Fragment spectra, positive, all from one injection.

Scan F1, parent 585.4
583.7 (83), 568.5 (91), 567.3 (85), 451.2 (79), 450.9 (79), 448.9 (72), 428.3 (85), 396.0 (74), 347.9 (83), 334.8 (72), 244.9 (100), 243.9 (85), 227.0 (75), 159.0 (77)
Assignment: Best ion formula, uncertain: C31H57N2O8+. This scan alone may not settle the call. Eluted at 537 s.

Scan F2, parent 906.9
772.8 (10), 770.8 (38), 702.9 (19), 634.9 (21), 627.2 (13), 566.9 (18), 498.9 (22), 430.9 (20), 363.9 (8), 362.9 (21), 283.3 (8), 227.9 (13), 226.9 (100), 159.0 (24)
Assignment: Best ion formula, uncertain: C57H112NO6+. This scan alone may not settle the call. Eluted at 697 s.

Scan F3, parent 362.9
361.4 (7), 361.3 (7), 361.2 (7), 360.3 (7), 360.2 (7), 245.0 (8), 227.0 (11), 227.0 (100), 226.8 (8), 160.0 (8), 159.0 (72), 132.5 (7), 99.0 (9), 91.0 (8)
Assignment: Likely inorganic or metal-containing ion. This scan alone may not settle the call. Eluted at 714 s.

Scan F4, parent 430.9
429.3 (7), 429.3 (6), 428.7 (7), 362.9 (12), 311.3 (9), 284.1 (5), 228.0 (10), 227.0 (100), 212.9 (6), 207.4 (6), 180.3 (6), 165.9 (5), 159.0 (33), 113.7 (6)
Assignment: Likely inorganic or metal-containing ion. This scan alone may not settle the call. Eluted at 698 s.

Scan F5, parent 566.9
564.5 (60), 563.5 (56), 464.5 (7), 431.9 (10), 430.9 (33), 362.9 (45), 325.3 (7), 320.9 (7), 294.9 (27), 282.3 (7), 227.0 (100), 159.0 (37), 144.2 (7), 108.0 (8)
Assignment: Likely inorganic or metal-containing ion. This scan alone may not settle the call. Eluted at 660 s.

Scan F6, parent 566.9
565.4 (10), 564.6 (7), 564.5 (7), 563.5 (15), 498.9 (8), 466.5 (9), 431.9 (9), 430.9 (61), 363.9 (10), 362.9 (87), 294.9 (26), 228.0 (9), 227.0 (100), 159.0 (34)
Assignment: Likely inorganic or metal-containing ion. This scan alone may not settle the call. Eluted at 691 s.

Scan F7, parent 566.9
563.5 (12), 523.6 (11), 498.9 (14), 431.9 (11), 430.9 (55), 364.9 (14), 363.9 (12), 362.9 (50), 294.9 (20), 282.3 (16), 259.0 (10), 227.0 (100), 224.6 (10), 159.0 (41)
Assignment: Likely inorganic or metal-containing ion. This scan alone may not settle the call. Eluted at 692 s.

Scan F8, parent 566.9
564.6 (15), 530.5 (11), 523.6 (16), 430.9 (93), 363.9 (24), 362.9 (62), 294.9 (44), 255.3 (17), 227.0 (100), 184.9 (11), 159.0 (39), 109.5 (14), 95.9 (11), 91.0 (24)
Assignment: Likely inorganic or metal-containing ion. This scan alone may not settle the call. Eluted at 725 s.

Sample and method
Species: Cyanobacteria
Mass spectrometer: maXis
Preparation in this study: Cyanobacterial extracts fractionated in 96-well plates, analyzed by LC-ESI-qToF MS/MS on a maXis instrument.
Method: LC-ESI-qToF MS/MS, maXis
Study: Cyanobacteria
